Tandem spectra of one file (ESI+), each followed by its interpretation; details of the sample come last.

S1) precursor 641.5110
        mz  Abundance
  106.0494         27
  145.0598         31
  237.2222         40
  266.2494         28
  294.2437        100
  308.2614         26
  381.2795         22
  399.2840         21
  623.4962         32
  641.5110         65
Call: Likely formula C36H68N2O7 ([M+H]+, ion C36H69N2O7+). Class: Carboxylic acids and derivatives. Estimated probability 0.95. Retention time: 12.6 min.
Structure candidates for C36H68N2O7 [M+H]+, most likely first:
  Topostin D (D640), CCCCCCCCCCCCCC(CC(=O)NCC(=O)NC(CO)C(=O)O)OC(=O)CCCCCCCCCCCC(C)C, p=14%
  CC(C)CCCCCCCCCCCC(=O)OC(CCCCCCCCCCC(C)C)CC(=O)NCC(=O)NC(CO)C(=O)O, p=14%
  NAGlySer 15:0/16:0, CCCCCCCCCCCCCCC(=O)OC(CCCCCCCC)CCCCCCC(=O)NCC(=O)NC(CO)C(=O)O, p=4%
  other, p=68%
Peak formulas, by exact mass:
  641.5110 C36H69N2O7+ (precursor)
  623.4962 C36H67N2O6+ (loss of H2O)
  399.2840 C21H39N2O5+
  308.2614 C19H34NO2+
  294.2437 C18H32NO2+
  266.2494 C17H32NO+
  237.2222 C16H29O+
  145.0598 C5H9N2O3+
  106.0494 C3H8NO3+

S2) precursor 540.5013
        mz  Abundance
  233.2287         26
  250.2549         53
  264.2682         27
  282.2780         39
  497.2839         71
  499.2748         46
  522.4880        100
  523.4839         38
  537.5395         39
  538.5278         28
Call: No formula scored well. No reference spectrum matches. Retention time: 12.2 min.

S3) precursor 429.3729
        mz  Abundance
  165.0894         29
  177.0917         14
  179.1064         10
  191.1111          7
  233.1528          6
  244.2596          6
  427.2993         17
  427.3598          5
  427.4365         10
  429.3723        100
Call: Ion formula probably C29H49O2+. Retention time: 12.5 min.

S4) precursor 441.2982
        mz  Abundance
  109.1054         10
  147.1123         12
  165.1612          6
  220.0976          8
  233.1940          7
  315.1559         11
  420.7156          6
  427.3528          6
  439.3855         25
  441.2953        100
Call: Ion formula probably C26H42NaO4+. This scan alone may not settle the call. Retention time: 12.0 min.

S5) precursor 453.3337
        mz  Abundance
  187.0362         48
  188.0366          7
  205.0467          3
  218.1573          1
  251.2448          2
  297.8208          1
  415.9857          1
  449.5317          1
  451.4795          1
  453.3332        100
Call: Ion formula probably C30H45O3+. This scan alone may not settle the call. Retention time: 12.7 min.

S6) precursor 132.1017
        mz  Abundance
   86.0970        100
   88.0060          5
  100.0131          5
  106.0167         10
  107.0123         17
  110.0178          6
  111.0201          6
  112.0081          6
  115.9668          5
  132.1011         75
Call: [M+H]+ of C6H13NO2; a weak lead is Leucine, CC(C)CC(N)C(=O)O or something close to it. Class: Carboxylic acids and derivatives. Estimated probability 0.51. Retention time: 12.6 min.
Structure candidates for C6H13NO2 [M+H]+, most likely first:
  Leucine, CC(C)CC(N)C(=O)O, p=51%
  Isoleucine, CCC(C)C(N)C(=O)O, p=7%
  other, p=42%
Peak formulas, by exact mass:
  132.1011 C6H14NO2+ (precursor)
  86.0970 C5H12N+ (loss of CH2O2)

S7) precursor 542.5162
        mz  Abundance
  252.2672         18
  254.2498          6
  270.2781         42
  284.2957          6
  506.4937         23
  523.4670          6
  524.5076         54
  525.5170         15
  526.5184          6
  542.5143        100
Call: Likely formula C33H67NO4 ([M+H]+, ion C33H68NO4+). Class: Sphingolipids. Estimated probability 0.99. Retention time: 12.4 min.
Peak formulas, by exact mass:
  542.5143 C33H68NO4+ (precursor)
  524.5076 C33H66NO3+ (loss of H2O)
  506.4937 C33H64NO2+ (loss of 2 H2O)
  284.2957 C18H38NO+
  270.2781 C17H36NO+
  254.2498 C16H32NO+
  252.2672 C17H34N+

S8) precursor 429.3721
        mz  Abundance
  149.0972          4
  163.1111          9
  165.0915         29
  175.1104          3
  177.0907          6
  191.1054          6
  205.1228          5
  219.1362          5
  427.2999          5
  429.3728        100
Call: Ion formula C29H49O2+; adduct and structure open. This scan alone may not settle the call. Estimated probability 0.97. Retention time: 12.5 min.
Peak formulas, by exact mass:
  429.3728 C29H49O2+ (precursor)
  205.1228 C13H17O2+
  177.0907 C11H13O2+
  165.0915 C10H13O2+
  163.1111 C11H15O+
  149.0972 C10H13O+

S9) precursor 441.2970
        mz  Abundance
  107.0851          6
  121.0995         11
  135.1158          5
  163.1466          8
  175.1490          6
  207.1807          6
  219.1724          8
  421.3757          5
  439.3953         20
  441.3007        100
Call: Ion formula probably C28H41O4+. This scan alone may not settle the call. Retention time: 12.0 min.

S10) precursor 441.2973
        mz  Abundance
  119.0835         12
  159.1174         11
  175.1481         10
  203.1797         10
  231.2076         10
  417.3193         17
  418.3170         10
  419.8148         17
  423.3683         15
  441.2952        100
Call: Ion formula probably C26H42NaO4+. This scan alone may not settle the call. Retention time: 12.1 min.

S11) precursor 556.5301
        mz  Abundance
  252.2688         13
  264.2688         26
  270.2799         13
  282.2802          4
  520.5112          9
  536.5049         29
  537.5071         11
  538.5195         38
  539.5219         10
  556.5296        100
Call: Likely formula C34H69NO4 ([M+H]+, ion C34H70NO4+). Class: Sphingolipids. Estimated probability 0.97. Retention time: 12.8 min.
Peak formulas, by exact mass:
  556.5296 C34H70NO4+ (precursor)
  538.5195 C34H68NO3+ (loss of H2O)
  520.5112 C34H66NO2+ (loss of 2 H2O)
  282.2802 C18H36NO+
  270.2799 C17H36NO+
  264.2688 C18H34N+
  252.2688 C17H34N+

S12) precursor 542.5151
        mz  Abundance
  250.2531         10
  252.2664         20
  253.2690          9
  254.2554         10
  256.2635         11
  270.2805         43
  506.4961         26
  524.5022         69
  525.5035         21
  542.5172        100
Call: Likely formula C33H67NO4 ([M+H]+, ion C33H68NO4+). Estimated probability 0.85. Retention time: 12.4 min.
Peak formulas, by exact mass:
  542.5172 C33H68NO4+ (precursor)
  524.5022 C33H66NO3+ (loss of H2O)
  506.4961 C33H64NO2+ (loss of 2 H2O)
  270.2805 C17H36NO+
  256.2635 C16H34NO+
  250.2531 C17H32N+

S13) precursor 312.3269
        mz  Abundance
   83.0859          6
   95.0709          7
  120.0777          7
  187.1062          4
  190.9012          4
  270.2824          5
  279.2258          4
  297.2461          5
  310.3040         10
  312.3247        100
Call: Ion formula probably C20H42NO+. This scan alone may not settle the call. Retention time: 12.1 min.

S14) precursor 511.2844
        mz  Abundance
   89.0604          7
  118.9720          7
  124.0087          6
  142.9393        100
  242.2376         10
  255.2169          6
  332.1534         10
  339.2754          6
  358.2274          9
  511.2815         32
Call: By mass alone: 89.0604 C4H9O2+. No formula scored well. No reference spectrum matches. Retention time: 12.1 min.

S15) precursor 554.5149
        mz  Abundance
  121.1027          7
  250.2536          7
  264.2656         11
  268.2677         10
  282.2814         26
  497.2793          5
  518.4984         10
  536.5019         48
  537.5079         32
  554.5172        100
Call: Likely formula C34H67NO4 ([M+H]+, ion C34H68NO4+). This scan alone may not settle the call. Estimated probability 0.78. Retention time: 12.5 min.
Peak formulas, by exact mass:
  554.5172 C34H68NO4+ (precursor)
  536.5019 C34H66NO3+ (loss of H2O)
  282.2814 C18H36NO+
  250.2536 C17H32N+

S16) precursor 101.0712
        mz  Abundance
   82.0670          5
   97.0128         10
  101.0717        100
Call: Ion formula probably C4H9N2O+. Retention time: 12.4 min.

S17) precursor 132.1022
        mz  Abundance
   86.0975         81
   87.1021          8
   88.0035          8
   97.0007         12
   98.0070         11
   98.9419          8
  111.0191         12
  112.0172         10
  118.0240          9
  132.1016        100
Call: [M+H]+ of C6H13NO2; a weak lead is Leucine, CC(C)CC(N)C(=O)O or something close to it. Class: Carboxylic acids and derivatives. This scan alone may not settle the call. Estimated probability 0.56. Retention time: 12.1 min.
Structure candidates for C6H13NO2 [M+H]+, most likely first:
  Leucine, CC(C)CC(N)C(=O)O, p=56%
  Isoleucine, CCC(C)C(N)C(=O)O, p=7%
  other, p=37%
Peak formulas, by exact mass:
  132.1016 C6H14NO2+ (precursor)
  86.0975 C5H12N+ (loss of CH2O2)

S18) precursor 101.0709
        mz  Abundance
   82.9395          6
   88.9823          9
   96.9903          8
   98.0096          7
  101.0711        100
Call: Likely formula C4H8N2O ([M+H]+, ion C4H9N2O+). Retention time: 12.5 min.

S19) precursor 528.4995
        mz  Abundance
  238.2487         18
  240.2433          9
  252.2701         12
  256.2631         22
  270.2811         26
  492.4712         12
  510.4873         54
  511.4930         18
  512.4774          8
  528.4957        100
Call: Likely the lipid Cer 32:0;O3 (C32H65NO4, [M+H]+). Estimated probability 0.75. Retention time: 12.1 min.
Peak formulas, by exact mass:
  528.4957 C32H66NO4+ (precursor)
  510.4873 C32H64NO3+ (loss of H2O)
  270.2811 C17H36NO+
  256.2631 C16H34NO+
  252.2701 C17H34N+

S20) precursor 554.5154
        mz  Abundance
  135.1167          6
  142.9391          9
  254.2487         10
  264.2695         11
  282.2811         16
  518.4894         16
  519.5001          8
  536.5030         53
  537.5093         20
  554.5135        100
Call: Likely formula C34H67NO4 ([M+H]+, ion C34H68NO4+). Estimated probability 0.84. Retention time: 12.4 min.
Peak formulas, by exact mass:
  554.5135 C34H68NO4+ (precursor)
  536.5030 C34H66NO3+ (loss of H2O)
  282.2811 C18H36NO+
  264.2695 C18H34N+
  254.2487 C16H32NO+
  135.1167 C10H15+

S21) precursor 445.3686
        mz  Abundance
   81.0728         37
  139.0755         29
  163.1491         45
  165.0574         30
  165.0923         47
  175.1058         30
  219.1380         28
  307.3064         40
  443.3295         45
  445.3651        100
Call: Ion formula probably C29H49O3+. Some main peaks are unassigned, so the spectrum may be mixed. Retention time: 12.8 min.

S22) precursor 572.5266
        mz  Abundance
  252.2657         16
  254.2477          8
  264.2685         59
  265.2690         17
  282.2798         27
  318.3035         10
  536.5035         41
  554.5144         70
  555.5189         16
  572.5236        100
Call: Likely formula C34H69NO5 ([M+H]+, ion C34H70NO5+). Estimated probability 0.91. Retention time: 12.0 min.
Peak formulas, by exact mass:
  572.5236 C34H70NO5+ (precursor)
  554.5144 C34H68NO4+ (loss of H2O)
  536.5035 C34H66NO3+ (loss of 2 H2O)
  282.2798 C18H36NO+
  264.2685 C18H34N+
  254.2477 C16H32NO+

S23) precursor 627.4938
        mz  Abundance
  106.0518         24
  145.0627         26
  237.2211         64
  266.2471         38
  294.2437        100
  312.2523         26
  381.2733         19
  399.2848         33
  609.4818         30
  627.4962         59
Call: Likely formula C35H66N2O7 ([M+H]+, ion C35H67N2O7+). Class: Carboxylic acids and derivatives. Estimated probability 0.95. Retention time: 12.5 min.
Structure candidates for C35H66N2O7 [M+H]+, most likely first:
  NAGlySer 14:0/16:0, CCCCCCCCCCCCCC(=O)OC(CCCCCCCC)CCCCCCC(=O)NCC(=O)NC(CO)C(=O)O, p=16%
  CCCCCCCCCCCCCC(=O)OC(CCCCCCCCCCCCC)CC(=O)NCC(=O)NC(CO)C(=O)O (in silico), p=9%
  CC(C)CCCCCCCCCCC(=O)OC(CCCCCCCCCCC(C)C)CC(=O)NCC(=O)NC(CO)C(=O)O (in silico), p=6%
  other, p=69%
Peak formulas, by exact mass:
  627.4962 C35H67N2O7+ (precursor)
  609.4818 C35H65N2O6+ (loss of H2O)
  399.2848 C21H39N2O5+
  312.2523 C18H34NO3+
  294.2437 C18H32NO2+
  266.2471 C17H32NO+
  237.2211 C16H29O+
  106.0518 C6H6N2+•

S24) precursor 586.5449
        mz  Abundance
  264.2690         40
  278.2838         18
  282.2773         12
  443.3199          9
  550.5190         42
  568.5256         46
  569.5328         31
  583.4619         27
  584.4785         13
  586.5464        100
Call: Ion formula C35H72NO5+; adduct and structure open. This scan alone may not settle the call. Retention time: 12.4 min.

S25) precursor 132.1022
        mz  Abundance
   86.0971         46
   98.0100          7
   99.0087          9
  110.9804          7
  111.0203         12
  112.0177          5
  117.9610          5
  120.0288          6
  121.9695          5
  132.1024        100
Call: Likely formula C6H13NO2 ([M+H]+, ion C6H14NO2+). Retention time: 12.6 min.

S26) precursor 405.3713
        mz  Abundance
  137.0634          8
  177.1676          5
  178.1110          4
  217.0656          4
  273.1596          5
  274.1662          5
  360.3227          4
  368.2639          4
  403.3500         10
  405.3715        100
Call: Ion formula probably C27H49O2+. This scan alone may not settle the call. Retention time: 12.7 min.

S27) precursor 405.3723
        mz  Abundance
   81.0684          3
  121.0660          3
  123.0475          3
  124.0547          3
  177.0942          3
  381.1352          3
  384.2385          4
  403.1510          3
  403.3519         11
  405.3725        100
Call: Ion formula probably C27H49O2+. This scan alone may not settle the call. Retention time: 12.6 min.

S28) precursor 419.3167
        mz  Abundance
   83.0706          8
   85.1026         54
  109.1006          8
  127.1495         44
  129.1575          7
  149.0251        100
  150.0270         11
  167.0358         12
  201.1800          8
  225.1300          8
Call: Ion formula C26H43O4+; adduct and structure open. This scan alone may not settle the call. Some main peaks are unassigned, so the spectrum may be mixed. Retention time: 12.0 min.

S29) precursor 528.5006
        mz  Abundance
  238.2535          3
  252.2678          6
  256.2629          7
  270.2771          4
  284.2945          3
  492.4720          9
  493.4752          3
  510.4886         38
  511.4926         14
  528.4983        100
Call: Likely formula C32H65NO4 ([M+H]+, ion C32H66NO4+). Class: Sphingolipids. Estimated probability 0.93. Retention time: 12.1 min.
Peak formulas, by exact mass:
  528.4983 C32H66NO4+ (precursor)
  510.4886 C32H64NO3+ (loss of H2O)
  284.2945 C18H38NO+
  256.2629 C16H34NO+
  252.2678 C17H34N+
  238.2535 C16H32N+

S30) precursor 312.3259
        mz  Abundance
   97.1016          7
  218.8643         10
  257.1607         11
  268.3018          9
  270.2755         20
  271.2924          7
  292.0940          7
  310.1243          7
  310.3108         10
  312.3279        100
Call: Ion formula probably C20H42NO+. Retention time: 12.1 min.

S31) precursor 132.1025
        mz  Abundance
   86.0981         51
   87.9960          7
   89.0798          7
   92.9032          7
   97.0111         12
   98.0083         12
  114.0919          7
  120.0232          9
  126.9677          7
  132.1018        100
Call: Likely formula C6H13NO2 ([M+H]+, ion C6H14NO2+). Retention time: 12.6 min.

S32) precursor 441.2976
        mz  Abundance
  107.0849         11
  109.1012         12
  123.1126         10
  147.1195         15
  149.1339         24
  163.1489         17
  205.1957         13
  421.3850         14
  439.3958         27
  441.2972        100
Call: Ion formula probably C28H41O4+. This scan alone may not settle the call. Retention time: 12.0 min.

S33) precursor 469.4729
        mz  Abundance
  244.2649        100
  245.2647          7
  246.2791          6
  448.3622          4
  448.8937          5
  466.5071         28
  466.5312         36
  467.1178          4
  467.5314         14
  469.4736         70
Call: Ion formula probably C29H61N2O2+. Estimated probability 0.60. Retention time: 12.8 min.
Peak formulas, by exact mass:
  469.4736 C29H61N2O2+ (precursor)
  244.2649 C15H34NO+

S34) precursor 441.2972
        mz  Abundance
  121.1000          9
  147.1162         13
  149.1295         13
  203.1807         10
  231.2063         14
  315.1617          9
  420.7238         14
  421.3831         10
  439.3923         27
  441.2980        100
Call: Ion formula probably C26H42NaO4+. This scan alone may not settle the call. Retention time: 12.1 min.

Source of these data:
Organism: Mus musculus
MS platform: maXis
Study design: Metabolomics of a mouse model of autism induced by maternal immune stimulation (poly I:C) in pregnant mice, with offspring or dams carrying or not Streptococcus colonization. Many tissues and biofluids (feces, brain, liver, placenta, intestine, serum, urine) were sampled.
Sample: material: cecum; treatment: saline, Streptococcus
Title: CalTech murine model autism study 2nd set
